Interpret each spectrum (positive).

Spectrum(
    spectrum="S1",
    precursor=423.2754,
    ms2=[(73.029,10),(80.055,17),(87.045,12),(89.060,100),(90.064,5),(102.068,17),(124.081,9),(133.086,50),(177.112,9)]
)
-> By mass alone: 89.060 C4H9O2+, 87.045 C4H7O2+, 73.029 C3H5O2+. RT 5.2 min.

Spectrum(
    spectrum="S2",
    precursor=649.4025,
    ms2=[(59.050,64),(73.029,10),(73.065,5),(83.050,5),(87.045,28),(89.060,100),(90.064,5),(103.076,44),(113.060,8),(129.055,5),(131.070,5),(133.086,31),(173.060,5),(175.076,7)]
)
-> By mass alone: 113.060 C6H9O2+, 103.076 C5H11O2+, 89.060 C4H9O2+, 87.045 C4H7O2+, 83.050 C5H7O+, 73.065 C4H9O+, 73.029 C3H5O2+, 59.050 C3H7O+. RT 5.2 min.

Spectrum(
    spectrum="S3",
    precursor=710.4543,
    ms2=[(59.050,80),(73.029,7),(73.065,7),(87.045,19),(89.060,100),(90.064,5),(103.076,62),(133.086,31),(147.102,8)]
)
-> By mass alone: 103.076 C5H11O2+, 89.060 C4H9O2+, 87.045 C4H7O2+, 73.065 C4H9O+, 73.029 C3H5O2+, 59.050 C3H7O+. RT 5.2 min.

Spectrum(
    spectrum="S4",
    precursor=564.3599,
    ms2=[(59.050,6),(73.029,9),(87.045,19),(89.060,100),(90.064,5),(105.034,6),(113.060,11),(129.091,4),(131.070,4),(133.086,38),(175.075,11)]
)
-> By mass alone: 113.060 C6H9O2+, 89.060 C4H9O2+, 87.045 C4H7O2+, 73.029 C3H5O2+, 59.050 C3H7O+. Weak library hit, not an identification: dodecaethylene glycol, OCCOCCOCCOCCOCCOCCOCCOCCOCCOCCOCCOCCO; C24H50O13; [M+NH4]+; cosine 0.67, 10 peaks. RT 5.2 min.

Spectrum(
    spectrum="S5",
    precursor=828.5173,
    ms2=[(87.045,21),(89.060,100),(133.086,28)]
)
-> By mass alone: 89.060 C4H9O2+, 87.045 C4H7O2+. RT 5.2 min.

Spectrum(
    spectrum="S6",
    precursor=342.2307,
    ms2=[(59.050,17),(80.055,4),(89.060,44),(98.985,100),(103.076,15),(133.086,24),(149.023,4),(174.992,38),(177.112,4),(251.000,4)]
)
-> By mass alone: 133.086 C6H13O3+, 103.076 C5H11O2+, 89.060 C4H9O2+, 59.050 C3H7O+. RT 5.2 min.

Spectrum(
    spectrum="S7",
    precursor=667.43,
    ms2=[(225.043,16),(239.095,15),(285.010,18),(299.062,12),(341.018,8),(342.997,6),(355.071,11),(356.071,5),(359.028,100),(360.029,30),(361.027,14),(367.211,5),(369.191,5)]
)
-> Likely siloxane background ion. RT 5.2 min.

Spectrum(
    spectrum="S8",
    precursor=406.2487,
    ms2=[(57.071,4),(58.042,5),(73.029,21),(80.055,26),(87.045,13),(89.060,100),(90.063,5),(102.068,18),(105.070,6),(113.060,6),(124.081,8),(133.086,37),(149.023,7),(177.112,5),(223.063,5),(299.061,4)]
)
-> By mass alone: 113.060 C6H9O2+, 105.070 C8H9+, 89.060 C4H9O2+, 87.045 C4H7O2+, 73.029 C3H5O2+. RT 5.2 min.

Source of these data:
Species: Theonella swinhoei
Acquired on: Q Exactive
Preparation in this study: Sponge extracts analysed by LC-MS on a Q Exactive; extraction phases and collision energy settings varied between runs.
Dataset: Theonella swinhoei (white chemotype)
Accession: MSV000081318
